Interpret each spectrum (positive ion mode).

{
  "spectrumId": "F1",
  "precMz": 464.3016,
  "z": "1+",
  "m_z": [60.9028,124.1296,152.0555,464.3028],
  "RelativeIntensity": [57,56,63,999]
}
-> Tentative composition C26H42NO6+. Retention time: 3.9 min.

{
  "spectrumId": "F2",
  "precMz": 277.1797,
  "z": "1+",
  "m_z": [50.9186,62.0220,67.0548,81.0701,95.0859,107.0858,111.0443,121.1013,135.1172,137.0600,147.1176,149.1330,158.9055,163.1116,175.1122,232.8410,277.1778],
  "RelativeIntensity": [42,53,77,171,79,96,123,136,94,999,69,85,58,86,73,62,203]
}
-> Tentative composition C17H25O3+. This scan alone may not settle the call. Retention time: 6.9 min.
Peak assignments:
67.0548 C5H7+
81.0701 C6H9+
95.0859 C7H11+
107.0858 C8H11+
111.0443 C6H7O2+
121.1013 C9H13+
135.1172 C10H15+
137.0600 C8H9O2+
147.1176 C11H15+
149.1330 C11H17+
163.1116 C11H15O+
175.1122 C12H15O+
277.1778 C17H25O3+ precursor

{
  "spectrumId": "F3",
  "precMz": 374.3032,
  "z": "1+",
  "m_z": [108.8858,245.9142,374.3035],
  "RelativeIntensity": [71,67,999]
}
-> The ion is C22H41NNaO2+. Another ion of the same compound would help confirm this. Retention time: 7.4 min.

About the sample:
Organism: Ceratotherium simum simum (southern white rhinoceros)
MS platform: Q Exactive
Run details: latitude and longitude as deposited: 32.88 N, 117.23 W; material: feces; health: healthy; sex: female; method: C18 reverse phase, positive ESI, Q Exactive; extract: methanol-water (1:1); setting: zoo
Project: SD Zoo - Rhino fecal samples 2019
Accession: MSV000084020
